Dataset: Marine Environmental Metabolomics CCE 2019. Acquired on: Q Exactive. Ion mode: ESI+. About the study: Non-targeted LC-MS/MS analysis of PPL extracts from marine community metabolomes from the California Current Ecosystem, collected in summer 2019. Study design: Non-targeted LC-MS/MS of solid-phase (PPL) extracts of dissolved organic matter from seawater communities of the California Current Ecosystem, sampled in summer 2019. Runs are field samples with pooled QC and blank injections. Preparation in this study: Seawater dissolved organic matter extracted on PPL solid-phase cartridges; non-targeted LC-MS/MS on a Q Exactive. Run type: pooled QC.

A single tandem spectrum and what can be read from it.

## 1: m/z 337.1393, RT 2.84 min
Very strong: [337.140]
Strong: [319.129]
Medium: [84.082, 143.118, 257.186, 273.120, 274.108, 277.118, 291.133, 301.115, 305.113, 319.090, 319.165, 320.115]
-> Ion formula probably C16H21N2O6+.
